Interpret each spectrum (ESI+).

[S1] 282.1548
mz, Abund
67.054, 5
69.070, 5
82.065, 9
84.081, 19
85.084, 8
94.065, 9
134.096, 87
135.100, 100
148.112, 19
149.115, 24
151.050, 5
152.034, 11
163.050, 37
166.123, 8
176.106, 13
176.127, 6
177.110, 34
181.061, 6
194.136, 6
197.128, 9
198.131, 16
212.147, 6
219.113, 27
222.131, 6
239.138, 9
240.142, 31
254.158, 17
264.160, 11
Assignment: Small ions: 84.081 C5H10N+, 82.065 C5H8N+, 69.070 C5H9+. No formula scored well. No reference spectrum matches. Retention time: 274 s.

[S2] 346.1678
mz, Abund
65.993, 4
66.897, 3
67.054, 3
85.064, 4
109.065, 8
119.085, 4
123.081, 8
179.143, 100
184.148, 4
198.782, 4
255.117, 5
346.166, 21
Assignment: Best ion formula, uncertain: C16H28NO5S+. Retention time: 389 s.
Peak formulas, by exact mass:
  346.166 precursor
  179.143 C12H19O+
  123.081 C8H11O+
  119.085 C9H11+
  109.065 C7H9O+

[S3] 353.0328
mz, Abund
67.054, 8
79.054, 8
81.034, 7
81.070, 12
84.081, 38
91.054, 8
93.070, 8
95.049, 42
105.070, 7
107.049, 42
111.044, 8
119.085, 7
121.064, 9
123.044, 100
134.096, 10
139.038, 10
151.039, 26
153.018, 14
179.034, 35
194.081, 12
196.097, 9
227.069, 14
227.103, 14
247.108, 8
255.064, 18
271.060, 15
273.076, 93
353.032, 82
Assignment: Precursor loses SO3 to 273.076. Small ions: 134.096 C9H12N+, 123.044 C7H7O2+, 119.085 C9H11+, 111.044 C6H7O2+, 107.049 C7H7O+, 105.070 C8H9+, 95.049 C6H7O+, 93.070 C7H9+, 91.054 C7H7+, 84.081 C5H10N+, 81.070 C6H9+, 81.034 C5H5O+, 79.054 C6H7+, 67.054 C5H7+. No formula scored well. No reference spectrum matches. Retention time: 272 s.

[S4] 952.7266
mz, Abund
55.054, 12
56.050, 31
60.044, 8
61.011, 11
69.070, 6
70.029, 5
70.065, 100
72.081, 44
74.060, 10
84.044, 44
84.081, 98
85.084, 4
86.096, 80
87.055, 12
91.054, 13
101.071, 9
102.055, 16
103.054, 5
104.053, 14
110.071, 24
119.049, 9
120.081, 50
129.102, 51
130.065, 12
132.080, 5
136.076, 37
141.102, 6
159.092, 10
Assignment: Small ions: 159.092 C10H11N2+, 141.102 C7H13N2O+, 136.076 C8H10NO+, 132.080 C9H10N+, 130.065 C9H8N+, 129.102 C6H13N2O+, 120.081 C8H10N+, 110.071 C5H8N3+, 102.055 C4H8NO2+, 101.071 C4H9N2O+, 91.054 C7H7+, 87.055 C3H7N2O+, 86.096 C5H12N+, 84.081 C5H10N+, 84.044 C4H6NO+, 74.060 C3H8NO+, 72.081 C4H10N+, 70.065 C4H8N+, 69.070 C5H9+, 60.044 C2H6NO+, 56.050 C3H6N+, 55.054 C4H7+. No formula scored well. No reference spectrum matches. Retention time: 306 s.

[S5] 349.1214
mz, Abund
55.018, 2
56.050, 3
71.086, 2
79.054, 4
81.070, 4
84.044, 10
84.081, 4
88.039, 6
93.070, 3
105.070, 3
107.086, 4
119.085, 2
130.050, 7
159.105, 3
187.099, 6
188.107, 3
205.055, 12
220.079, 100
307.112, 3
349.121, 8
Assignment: C17H21N2O4S+; most likely C17H20N2O4S as [M+H]+. No structure assigned. Retention time: 312 s.
Peak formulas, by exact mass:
  349.121 precursor
  220.079 C12H14NOS+
  205.055 C11H11NOS+•
  130.050 C5H8NO3+
  88.039 C3H6NO2+
  84.044 C4H6NO+
  79.054 C6H7+

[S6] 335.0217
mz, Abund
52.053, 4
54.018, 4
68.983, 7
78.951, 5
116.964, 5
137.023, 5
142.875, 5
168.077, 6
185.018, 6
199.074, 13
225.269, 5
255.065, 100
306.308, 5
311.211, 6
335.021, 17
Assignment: Precursor loses SO3 to 255.065. Formula candidates: C15H11O7S+ (score 0.37, explains 44%). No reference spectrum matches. Retention time: 417 s.

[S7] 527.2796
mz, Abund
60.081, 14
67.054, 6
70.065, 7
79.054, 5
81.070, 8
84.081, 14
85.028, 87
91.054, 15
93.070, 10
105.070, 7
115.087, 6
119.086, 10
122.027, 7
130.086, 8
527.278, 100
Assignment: Small ions: 130.086 C6H12NO2+, 119.086 C9H11+, 115.087 C5H11N2O+, 105.070 C8H9+, 93.070 C7H9+, 91.054 C7H7+, 85.028 C4H5O2+, 84.081 C5H10N+, 81.070 C6H9+, 79.054 C6H7+, 70.065 C4H8N+, 67.054 C5H7+, 60.081 C3H10N+. Formula candidates: C26H43N2O7S+ (score 0.18, explains 100%). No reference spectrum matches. Retention time: 319 s.

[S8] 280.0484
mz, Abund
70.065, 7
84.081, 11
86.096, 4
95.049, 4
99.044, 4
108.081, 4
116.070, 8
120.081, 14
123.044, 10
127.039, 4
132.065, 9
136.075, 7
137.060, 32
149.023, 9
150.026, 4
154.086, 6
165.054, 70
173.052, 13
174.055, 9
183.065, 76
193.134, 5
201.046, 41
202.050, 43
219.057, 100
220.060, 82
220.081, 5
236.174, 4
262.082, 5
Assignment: Best ion formula, uncertain: C9H14NO7S+. Retention time: 107 s.
Peak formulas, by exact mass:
  220.081 C8H14NO6+ loss of COS
  201.046 C8H11NO3S+•
  183.065 C9H11O4+ loss of H3NO3S
  154.086 C8H12NO2+
  149.023 C8H5O3+
  137.060 C8H9O2+
  123.044 C7H7O2+
  99.044 C5H7O2+
  95.049 C6H7O+

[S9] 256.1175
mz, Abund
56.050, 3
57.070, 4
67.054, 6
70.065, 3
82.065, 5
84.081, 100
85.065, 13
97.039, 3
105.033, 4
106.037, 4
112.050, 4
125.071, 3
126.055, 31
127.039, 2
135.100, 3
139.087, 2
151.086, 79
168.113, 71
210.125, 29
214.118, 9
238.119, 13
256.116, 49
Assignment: Best ion formula, uncertain: C12H18NO5+. Retention time: 170 s.

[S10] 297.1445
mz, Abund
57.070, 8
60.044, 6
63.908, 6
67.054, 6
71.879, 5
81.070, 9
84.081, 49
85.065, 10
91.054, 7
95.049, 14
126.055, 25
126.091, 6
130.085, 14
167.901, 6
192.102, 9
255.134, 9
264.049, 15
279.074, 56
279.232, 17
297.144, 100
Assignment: C14H21N2O5+; most likely C14H20N2O5 as [M+H]+. No structure assigned. Retention time: 482 s.
Structure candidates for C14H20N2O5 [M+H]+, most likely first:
  CC(=O)NC(CCCCn1ccc(=O)c(O)c1C)C(=O)O (in silico) 0.10
  CC(=O)NC(CCCCn1cc(O)c(=O)cc1C)C(=O)O (in silico) 0.07
  something else 0.83
Peak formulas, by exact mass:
  297.144 precursor
  255.134 C12H19N2O4+ loss of C2H2O
  192.102 C11H14NO2+
  130.085 C6H12NO2+
  126.091 C7H12NO+
  126.055 C6H8NO2+
  95.049 C6H7O+
  91.054 C7H7+
  85.065 C5H9O+
  84.081 C5H10N+
  81.070 C6H9+
  67.054 C5H7+
  60.044 C2H6NO+
  57.070 C4H9+

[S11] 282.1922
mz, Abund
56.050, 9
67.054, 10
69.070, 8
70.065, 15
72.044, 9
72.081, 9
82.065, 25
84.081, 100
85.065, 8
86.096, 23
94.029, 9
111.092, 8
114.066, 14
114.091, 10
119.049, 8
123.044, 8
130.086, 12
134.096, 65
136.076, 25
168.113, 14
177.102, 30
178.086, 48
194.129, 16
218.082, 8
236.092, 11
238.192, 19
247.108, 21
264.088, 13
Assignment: Small ions: 168.113 C8H14N3O+, 134.096 C9H12N+, 114.066 C4H8N3O+, 111.092 C6H11N2+, 86.096 C5H12N+, 84.081 C5H10N+, 82.065 C5H8N+, 72.081 C4H10N+, 72.044 C3H6NO+, 70.065 C4H8N+, 69.070 C5H9+, 67.054 C5H7+, 56.050 C3H6N+. Formula candidates: C13H24N5O2+ (score 0.22, explains 87%). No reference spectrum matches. Retention time: 190 s.

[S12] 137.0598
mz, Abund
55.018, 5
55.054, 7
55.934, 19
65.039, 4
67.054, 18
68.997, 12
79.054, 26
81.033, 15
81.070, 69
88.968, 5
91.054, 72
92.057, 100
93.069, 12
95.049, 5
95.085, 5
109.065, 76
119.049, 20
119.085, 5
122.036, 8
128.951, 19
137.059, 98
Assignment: The ion is C8H9O2+. Retention time: 160 s.
Peak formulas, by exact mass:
  137.059 precursor
  119.049 C8H7O+ loss of H2O
  109.065 C7H9O+ loss of CO
  95.049 C6H7O+ loss of C2H2O
  93.069 C7H9+ loss of CO2
  91.054 C7H7+ loss of CH2O2
  81.070 C6H9+ loss of C2O2
  81.033 C5H5O+ loss of C3H4O
  79.054 C6H7+ loss of C2H2O2
  68.997 C3HO2+ loss of C5H8
  67.054 C5H7+ loss of C3H2O2
  65.039 C5H5+ loss of C3H4O2
  55.054 C4H7+ loss of C4H2O2
  55.018 C3H3O+ loss of C5H6O

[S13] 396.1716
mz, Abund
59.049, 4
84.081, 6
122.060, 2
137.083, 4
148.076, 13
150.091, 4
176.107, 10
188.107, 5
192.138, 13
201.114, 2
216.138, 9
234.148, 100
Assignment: Small ions: 84.081 C5H10N+. Formula candidates: C24H27ClNO2+ (score 0.16, explains 100%). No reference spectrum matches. Retention time: 256 s.

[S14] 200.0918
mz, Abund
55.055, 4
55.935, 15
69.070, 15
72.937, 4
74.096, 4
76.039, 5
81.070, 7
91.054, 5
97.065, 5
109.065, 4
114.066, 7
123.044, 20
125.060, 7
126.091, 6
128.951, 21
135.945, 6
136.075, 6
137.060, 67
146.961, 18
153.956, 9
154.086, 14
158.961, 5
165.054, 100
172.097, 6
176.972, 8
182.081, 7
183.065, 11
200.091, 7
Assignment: Best ion formula, uncertain: C9H14NO4+. Retention time: 161 s.
Peak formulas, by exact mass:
  200.091 precursor
  183.065 C9H11O4+ loss of NH3
  182.081 C9H12NO3+ loss of H2O
  172.097 C8H14NO3+ loss of CO
  165.054 C9H9O3+ loss of H2O + NH3
  154.086 C8H12NO2+ loss of CH2O2
  137.060 C8H9O2+ loss of CH5NO2
  136.075 C8H10NO+ loss of CH2O2 + H2O
  126.091 C7H12NO+ loss of C2H2O3
  125.060 C7H9O2+ loss of C2H5NO2
  123.044 C7H7O2+ loss of C2H7NO2
  97.065 C6H9O+
  91.054 C7H7+
  81.070 C6H9+
  76.039 C2H6NO2+
  69.070 C5H9+
  55.055 C4H7+

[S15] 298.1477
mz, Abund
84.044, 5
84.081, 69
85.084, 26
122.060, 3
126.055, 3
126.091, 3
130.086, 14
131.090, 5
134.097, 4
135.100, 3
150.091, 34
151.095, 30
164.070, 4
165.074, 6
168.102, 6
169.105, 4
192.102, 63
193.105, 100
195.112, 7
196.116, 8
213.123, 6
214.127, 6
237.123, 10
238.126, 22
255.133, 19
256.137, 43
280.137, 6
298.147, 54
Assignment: The ion is C14H21N2O5+. What was isolated is the M+1 isotope of that ion. Retention time: 265 s.

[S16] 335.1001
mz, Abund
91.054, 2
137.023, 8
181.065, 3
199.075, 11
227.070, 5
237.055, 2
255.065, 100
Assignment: C14H20KN2O5+; most likely C14H20N2O5 as [M+K]+. No structure assigned. Another ion of the same compound would help confirm this. Retention time: 265 s.
Peak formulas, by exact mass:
  255.065 C13H14KNO2+•
  227.070 C14H11O3+
  199.075 C13H11O2+
  137.023 C7H5O3+

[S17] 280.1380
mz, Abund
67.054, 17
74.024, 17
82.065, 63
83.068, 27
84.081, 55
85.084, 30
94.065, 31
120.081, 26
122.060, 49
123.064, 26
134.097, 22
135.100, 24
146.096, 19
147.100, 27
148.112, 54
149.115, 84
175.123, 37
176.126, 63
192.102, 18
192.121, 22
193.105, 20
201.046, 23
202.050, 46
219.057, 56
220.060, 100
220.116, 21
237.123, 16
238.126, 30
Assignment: Precursor loses C2H2O to 238.126, C2H4O2 to 220.116. Small ions: 148.112 C10H14N+, 146.096 C10H12N+, 134.097 C9H12N+, 122.060 C7H8NO+, 120.081 C8H10N+, 94.065 C6H8N+, 84.081 C5H10N+, 82.065 C5H8N+, 74.024 C2H4NO2+, 67.054 C5H7+. No formula scored well. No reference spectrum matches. Retention time: 223 s.

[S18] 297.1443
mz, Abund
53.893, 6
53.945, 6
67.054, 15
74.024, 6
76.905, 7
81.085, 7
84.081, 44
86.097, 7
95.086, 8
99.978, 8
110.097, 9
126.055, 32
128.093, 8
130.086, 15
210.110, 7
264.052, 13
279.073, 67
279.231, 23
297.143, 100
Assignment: Best ion formula, uncertain: C14H21N2O5+. The call may need more than this one scan. Retention time: 514 s.

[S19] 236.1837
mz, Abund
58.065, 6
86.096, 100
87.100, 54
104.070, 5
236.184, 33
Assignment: Small ions: 104.070 C4H10NO2+, 86.096 C5H12N+. No formula scored well. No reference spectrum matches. Retention time: 530 s.

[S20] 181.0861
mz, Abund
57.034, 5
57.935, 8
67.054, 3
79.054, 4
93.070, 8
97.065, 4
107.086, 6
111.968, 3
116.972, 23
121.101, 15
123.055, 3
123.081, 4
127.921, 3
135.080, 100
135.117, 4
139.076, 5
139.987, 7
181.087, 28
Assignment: C10H13O3+; most likely C10H12O3 as [M+H]+. No structure assigned. Retention time: 303 s.
Peak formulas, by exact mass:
  181.087 precursor
  139.076 C8H11O2+ loss of C2H2O
  135.080 C9H11O+ loss of CH2O2
  123.081 C8H11O+ loss of C2H2O2
  107.086 C8H11+ loss of C2H2O3
  93.070 C7H9+ loss of C3H4O3
  79.054 C6H7+
  57.034 C3H5O+

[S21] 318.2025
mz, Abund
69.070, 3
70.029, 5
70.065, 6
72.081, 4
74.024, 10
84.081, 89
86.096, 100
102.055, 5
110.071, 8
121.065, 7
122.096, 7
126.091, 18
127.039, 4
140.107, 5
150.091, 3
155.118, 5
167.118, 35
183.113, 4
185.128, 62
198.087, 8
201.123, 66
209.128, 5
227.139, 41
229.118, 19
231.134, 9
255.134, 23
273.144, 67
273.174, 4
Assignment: Best ion formula, uncertain: C14H28N3O5+. The call may need more than this one scan. Retention time: 172 s.
Peak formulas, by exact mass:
  273.144 C12H21N2O5+ loss of C2H7N
  255.134 C12H19N2O4+ loss of C2H9NO
  231.134 C10H19N2O4+ loss of C4H9NO
  229.118 C10H17N2O4+ loss of C4H11NO
  227.139 C11H19N2O3+ loss of C3H9NO2
  209.128 C11H17N2O2+
  201.123 C9H17N2O3+
  185.128 C9H17N2O2+
  167.118 C9H15N2O+
  155.118 C8H15N2O+
  140.107 C8H14NO+
  126.091 C7H12NO+
  122.096 C8H12N+
  121.065 C8H9O+
  110.071 C5H8N3+
  102.055 C4H8NO2+
  86.096 C5H12N+
  84.081 C5H10N+
  74.024 C2H4NO2+
  70.065 C4H8N+
  70.029 C3H4NO+

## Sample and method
Source: Mus musculus
Acquired on: Q Exactive
Material: feces
Strain: C57BL/6J
Method: Q Exactive
Dataset: Hyperglycemic Gut Antibiotic Resilience
